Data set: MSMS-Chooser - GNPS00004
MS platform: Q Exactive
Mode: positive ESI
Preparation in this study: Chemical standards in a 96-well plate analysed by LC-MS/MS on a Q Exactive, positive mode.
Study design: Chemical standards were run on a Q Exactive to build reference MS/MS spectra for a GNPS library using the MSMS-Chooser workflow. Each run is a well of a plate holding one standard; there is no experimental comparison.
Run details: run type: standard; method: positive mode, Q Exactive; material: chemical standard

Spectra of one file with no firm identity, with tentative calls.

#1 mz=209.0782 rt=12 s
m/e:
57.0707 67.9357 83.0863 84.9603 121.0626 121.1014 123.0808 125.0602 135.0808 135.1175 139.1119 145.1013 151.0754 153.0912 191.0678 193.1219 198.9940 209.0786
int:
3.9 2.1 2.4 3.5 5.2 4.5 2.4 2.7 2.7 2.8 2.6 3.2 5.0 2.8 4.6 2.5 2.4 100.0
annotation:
[C4H9+ (loss of C5H5NaO4)] - [C6H11+ (loss of C3H3NaO4)] - [C6H10NaO+ (loss of C3H4O3)] - [C8H11O+ (loss of CH3NaO3)] [C7H9O2+ (loss of C2H5NaO2)] [C9H11O+ (loss of H3NaO3)] - - - [C9H11O2+ (loss of H3NaO2)] - [C9H12NaO3+ (loss of H2O)] - - [precursor]
Annotation: Tentative composition C9H14NaO4+.

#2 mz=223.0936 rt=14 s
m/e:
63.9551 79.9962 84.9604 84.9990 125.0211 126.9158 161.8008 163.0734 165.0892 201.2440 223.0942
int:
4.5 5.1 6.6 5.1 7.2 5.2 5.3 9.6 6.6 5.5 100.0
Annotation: Tentative composition C10H16NaO4+.

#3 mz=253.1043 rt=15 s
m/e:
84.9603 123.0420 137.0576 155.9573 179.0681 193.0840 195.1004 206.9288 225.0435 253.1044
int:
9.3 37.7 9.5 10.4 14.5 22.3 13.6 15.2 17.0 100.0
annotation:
- [C5H8NaO2+ (loss of C6H10O3)] [C6H10NaO2+ (loss of C5H8O3)] - [C8H12NaO3+ (loss of C3H6O2)] [C9H14NaO3+ (loss of C2H4O2)] [C9H16NaO3+ (loss of C2H2O2)] - - [precursor]
Annotation: Tentative composition C11H18NaO5+. This spectrum alone may not be enough to confirm it.

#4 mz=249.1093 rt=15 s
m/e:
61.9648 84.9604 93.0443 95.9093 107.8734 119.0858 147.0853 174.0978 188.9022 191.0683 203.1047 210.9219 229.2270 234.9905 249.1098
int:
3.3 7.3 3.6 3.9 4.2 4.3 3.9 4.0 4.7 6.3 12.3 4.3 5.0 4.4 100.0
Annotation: Tentative composition C12H18NaO4+.

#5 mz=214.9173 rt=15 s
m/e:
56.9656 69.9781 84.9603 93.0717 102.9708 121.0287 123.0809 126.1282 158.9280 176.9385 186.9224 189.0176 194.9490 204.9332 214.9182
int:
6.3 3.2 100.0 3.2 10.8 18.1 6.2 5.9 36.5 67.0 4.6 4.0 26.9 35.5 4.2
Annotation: Likely inorganic or metal-containing ion.

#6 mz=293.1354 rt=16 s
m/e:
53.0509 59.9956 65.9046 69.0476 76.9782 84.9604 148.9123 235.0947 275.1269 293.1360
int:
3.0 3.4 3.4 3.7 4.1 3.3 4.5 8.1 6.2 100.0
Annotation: Tentative composition C14H22NaO5+.
